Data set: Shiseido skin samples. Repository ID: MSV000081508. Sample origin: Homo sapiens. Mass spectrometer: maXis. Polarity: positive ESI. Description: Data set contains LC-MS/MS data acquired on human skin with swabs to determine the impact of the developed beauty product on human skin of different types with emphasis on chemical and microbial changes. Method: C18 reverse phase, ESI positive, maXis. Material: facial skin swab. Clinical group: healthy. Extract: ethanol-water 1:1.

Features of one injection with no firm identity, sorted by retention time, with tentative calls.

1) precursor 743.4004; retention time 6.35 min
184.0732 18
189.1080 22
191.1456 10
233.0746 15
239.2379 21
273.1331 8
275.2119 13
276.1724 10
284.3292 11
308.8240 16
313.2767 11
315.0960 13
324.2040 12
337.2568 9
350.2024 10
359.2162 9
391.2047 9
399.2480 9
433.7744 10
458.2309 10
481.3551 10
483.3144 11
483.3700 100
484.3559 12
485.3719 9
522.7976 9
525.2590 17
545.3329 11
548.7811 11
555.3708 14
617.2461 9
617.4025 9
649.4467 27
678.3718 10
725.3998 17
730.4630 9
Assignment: Tentatively the lipid PI 25:1;O2 (C34H63O15P, [M+H]+). This scan alone may not settle the call. Estimated probability 0.67.
Peak formulas, by exact mass: 545.3329: C28H49O10+ (loss of C6H15O5P); 483.3144: C23H47O10+; 313.2767: C19H37O3+; 273.1331: C13H21O6+; 239.2379: C16H31O+

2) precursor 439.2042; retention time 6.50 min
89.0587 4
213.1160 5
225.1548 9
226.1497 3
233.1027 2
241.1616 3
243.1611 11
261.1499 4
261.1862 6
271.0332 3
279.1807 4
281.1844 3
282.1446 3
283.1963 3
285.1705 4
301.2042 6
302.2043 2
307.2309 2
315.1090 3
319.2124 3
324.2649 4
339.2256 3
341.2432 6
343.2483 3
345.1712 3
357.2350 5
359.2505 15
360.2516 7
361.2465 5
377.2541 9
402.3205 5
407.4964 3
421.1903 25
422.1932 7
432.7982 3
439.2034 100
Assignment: Losses from the precursor: H2O to 421.1903, SO3 to 359.2505. Small ions: 89.0587 C4H9O2+. Ranked ion formulas (unconfirmed): C25H31N2O3S+, score 0.18. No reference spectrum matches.

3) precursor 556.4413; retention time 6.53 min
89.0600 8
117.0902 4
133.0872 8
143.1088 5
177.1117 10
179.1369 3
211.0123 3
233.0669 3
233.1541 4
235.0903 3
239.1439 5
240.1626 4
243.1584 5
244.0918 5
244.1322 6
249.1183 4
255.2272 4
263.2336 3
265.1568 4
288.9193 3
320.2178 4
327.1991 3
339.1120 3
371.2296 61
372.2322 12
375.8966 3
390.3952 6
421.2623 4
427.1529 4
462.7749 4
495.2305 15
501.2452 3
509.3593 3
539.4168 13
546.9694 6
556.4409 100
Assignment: Ion C28H62NO9+, likely [M+NH4]+ of C28H58O9; structure open. Class: Organooxygen compounds. Estimated probability 0.89.
Peak formulas, by exact mass: 556.4409: precursor; 539.4168: C28H59O9+ (loss of NH3); 371.2296: C16H35O9+ (loss of C12H27N); 327.1991: C14H31O8+; 243.1584: C13H23O4+; 239.1439: C17H19O+; 233.1541: C15H21O2+; 177.1117: C8H17O4+; 133.0872: C6H13O3+; 117.0902: C6H13O2+; 89.0600: C4H9O2+
Possible structures for C28H58O9 [M+NH4]+ (probability): Octaethylene glycol monododecyl ether, CCCCCCCCCCCCOCCOCCOCCOCCOCCOCCOCCOCCO: 0.47; CCCCCCOCCOCCOCCOCCOCCOCCOCCOCCOCCCCCC: 0.04; CC(C)CC(C)CC(CC(C)C)OCCOCCOCCOCCOCCOCCOCCOCCO: 0.03; other: 0.46

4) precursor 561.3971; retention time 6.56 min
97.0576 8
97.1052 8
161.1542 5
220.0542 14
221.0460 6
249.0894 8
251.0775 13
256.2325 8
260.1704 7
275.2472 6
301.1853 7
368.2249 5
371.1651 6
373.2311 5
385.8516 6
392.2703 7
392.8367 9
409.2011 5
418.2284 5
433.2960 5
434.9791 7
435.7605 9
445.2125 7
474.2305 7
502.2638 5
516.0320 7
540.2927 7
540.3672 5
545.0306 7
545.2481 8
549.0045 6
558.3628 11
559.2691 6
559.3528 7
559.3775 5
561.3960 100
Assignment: Best ion formula, uncertain: C28H58NaO9+. Another ion of the same compound would help confirm this.

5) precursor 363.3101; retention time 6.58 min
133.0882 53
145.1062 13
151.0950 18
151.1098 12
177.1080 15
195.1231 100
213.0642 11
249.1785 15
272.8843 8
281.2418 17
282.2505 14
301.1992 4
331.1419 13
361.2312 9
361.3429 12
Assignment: [M+H]+ of C20H42O5; a weak lead is 3,6,9,12-Tetraoxatetracosan-1-ol, CCCCCCCCCCCCOCCOCCOCCOCCO or something close to it. Some main peaks are unassigned, so the spectrum may be mixed.

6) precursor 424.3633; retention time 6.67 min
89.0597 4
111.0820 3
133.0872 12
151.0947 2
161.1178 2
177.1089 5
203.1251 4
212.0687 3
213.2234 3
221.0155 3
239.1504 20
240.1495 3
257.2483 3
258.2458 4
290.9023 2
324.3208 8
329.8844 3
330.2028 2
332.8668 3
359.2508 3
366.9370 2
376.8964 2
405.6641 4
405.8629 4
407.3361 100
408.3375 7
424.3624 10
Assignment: [M+NH4]+ of C22H46O6; probably Laureth-5, CCCCCCCCCCCCOCCOCCOCCOCCOCCO or a near isomer. Estimated probability 0.82.
Peak formulas, by exact mass: 424.3624: precursor; 407.3361: C22H47O6+ (loss of NH3); 239.1504: C10H23O6+ (loss of C12H27N)
Possible structures for C22H46O6 [M+NH4]+ (probability): Laureth-5, CCCCCCCCCCCCOCCOCCOCCOCCOCCO: 0.82; other: 0.18

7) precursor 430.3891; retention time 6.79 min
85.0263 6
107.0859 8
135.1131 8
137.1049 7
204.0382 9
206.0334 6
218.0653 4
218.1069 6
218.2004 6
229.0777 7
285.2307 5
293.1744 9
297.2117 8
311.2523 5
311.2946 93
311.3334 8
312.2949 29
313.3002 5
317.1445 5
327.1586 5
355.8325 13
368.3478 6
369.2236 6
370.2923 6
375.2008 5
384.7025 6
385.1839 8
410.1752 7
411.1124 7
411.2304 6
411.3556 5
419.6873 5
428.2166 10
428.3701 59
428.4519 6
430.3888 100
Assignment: Best ion formula, uncertain: C25H52NO4+. This scan alone may not settle the call.

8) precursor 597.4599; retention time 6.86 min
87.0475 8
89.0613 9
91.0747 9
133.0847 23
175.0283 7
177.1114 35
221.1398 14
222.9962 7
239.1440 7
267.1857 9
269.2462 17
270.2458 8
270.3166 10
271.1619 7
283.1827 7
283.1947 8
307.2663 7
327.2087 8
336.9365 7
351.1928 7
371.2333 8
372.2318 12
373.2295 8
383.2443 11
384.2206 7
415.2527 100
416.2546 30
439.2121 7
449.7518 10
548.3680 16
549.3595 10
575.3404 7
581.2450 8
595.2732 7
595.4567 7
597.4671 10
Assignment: Best ion formula, uncertain: C31H65O10+. Class: Organooxygen compounds. Estimated probability 0.59.
Peak formulas, by exact mass: 415.2527: C18H39O10+ (loss of C13H26); 307.2663: C20H35O2+; 269.2462: C17H33O2+; 239.1440: C17H19O+; 221.1398: C10H21O5+; 177.1114: C8H17O4+; 133.0847: C6H13O3+; 91.0747: C4H11O2+; 89.0613: C4H9O2+
Possible structures for C31H64O10 [M+H]+ (probability): CCCCCCCCCCCCCOCCOCCOCCOCCOCCOCCOCCOCCOCCO: 0.21; CCCCCCCC(CCCCC)OCCOCCOCCOCCOCCOCCOCCOCCOCCO: 0.16; other: 0.63

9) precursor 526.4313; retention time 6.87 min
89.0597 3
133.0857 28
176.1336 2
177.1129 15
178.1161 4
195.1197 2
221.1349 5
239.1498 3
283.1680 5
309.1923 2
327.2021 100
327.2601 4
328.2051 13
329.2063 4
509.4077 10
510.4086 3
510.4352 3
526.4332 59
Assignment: Ion C27H60NO8+, likely [M+NH4]+ of C27H56O8; structure open. Estimated probability 0.87.
Peak formulas, by exact mass: 526.4332: precursor; 509.4077: C27H57O8+ (loss of NH3); 327.2021: C14H31O8+ (loss of C13H29N)

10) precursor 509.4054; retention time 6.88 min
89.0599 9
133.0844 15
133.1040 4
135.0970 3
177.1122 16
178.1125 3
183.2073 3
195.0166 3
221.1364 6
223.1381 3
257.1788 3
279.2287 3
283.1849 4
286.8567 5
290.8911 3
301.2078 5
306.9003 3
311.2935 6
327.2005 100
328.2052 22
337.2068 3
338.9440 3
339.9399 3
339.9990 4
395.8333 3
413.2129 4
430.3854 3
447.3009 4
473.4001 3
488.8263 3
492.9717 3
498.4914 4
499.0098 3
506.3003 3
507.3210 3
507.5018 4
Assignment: Best ion formula, uncertain: C27H57O8+. Another ion of the same compound would help confirm this. Estimated probability 0.90.
Peak formulas, by exact mass: 327.2005: C14H31O8+ (loss of C13H26)

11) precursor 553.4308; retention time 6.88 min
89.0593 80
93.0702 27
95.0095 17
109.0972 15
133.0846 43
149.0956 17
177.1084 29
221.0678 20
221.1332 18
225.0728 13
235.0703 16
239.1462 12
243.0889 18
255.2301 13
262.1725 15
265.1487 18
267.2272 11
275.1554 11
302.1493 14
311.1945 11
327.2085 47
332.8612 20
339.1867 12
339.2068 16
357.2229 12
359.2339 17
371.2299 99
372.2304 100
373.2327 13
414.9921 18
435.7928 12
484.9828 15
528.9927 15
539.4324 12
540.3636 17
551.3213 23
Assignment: Best ion formula, uncertain: C29H61O9+. Another ion of the same compound would help confirm this. Some main peaks are unassigned, so the spectrum may be mixed.

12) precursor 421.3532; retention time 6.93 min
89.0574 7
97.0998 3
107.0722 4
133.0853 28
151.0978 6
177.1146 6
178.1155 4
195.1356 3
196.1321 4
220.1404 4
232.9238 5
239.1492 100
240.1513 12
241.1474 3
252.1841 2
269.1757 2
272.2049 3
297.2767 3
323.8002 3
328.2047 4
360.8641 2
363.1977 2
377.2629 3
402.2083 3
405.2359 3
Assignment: Ion C23H49O6+, likely [M+H]+ of C23H48O6; structure open. Class: Organooxygen compounds. This scan alone may not settle the call. Estimated probability 0.90.
Peak formulas, by exact mass: 239.1492: C10H23O6+ (loss of C13H26); 151.0978: C6H15O4+; 107.0722: C4H11O3+
Possible structures for C23H48O6 [M+H]+ (probability): 2-[2-[2-[2-(2-tridecoxyethoxy)ethoxy]ethoxy]ethoxy]ethanol, CCCCCCCCCCCCCOCCOCCOCCOCCOCCO: 0.41; CC(C)CC(C)CC(C)CC(C)COCCOCCOCCOCCOCCO: 0.03; CC(C)CC(C)CCCC(C)CCOCCOCCOCCOCCOCCO: 0.03; other: 0.53

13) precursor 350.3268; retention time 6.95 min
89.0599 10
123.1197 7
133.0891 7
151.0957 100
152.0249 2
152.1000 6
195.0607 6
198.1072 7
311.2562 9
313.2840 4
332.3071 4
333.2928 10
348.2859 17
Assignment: [M+NH4]+ of C19H40O4; a weak lead is 2-[2-(2-tridecoxyethoxy)ethoxy]ethanol, CCCCCCCCCCCCCOCCOCCOCCO or something close to it. This scan alone may not settle the call. Estimated probability 0.50.
Peak formulas, by exact mass: 151.0957: C6H15O4+ (loss of C13H29N)
Possible structures for C19H40O4 [M+NH4]+ (probability): 2-[2-(2-tridecoxyethoxy)ethoxy]ethanol, CCCCCCCCCCCCCOCCOCCOCCO: 0.50; other: 0.50

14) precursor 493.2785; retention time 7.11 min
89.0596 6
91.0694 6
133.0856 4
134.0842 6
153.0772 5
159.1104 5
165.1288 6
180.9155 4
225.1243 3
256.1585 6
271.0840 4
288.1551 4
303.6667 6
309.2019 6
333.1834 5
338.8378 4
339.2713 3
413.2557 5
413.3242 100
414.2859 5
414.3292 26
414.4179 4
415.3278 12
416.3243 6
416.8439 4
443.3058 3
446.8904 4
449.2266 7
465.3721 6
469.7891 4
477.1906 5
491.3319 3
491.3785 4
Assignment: Ion C22H46NaO8S+, likely [M+Na]+ of C22H46O8S; structure open. This scan alone may not settle the call. Estimated probability 0.79.
Peak formulas, by exact mass: 413.3242: C22H46NaO5+ (loss of SO3); 165.1288: C11H17O+; 153.0772: C5H13O5+; 133.0856: C6H13O3+; 89.0596: C4H9O2+

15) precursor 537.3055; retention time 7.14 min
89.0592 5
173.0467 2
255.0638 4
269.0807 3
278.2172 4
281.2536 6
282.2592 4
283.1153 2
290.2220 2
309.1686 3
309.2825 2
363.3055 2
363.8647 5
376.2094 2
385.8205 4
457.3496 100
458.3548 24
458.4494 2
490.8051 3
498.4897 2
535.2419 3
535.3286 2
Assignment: [M+Na]+ of C24H50O9S; a weak lead is CCCCCCCCCCCCCCOCCOCCOCCOCCOCCOS(=O)(=O)O or something close to it. Class: Organic sulfuric acids and derivatives. This scan alone may not settle the call. Estimated probability 0.64.
Peak formulas, by exact mass: 457.3496: C24H50NaO6+ (loss of SO3); 89.0592: C4H9O2+
Possible structures for C24H50O9S [M+Na]+ (probability): CCCCCCCCCCCCCCOCCOCCOCCOCCOCCOS(=O)(=O)O: 0.64; other: 0.36

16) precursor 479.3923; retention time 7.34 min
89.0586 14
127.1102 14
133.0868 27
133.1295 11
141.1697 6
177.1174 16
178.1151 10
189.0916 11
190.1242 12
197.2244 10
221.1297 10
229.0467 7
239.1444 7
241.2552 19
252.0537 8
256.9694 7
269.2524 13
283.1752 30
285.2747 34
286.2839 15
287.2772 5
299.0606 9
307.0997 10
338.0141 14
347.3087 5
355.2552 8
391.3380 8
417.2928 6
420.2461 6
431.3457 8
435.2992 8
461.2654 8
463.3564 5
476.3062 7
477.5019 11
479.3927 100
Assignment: Ion C26H55O7+, likely [M+H]+ of C26H54O7; structure open.
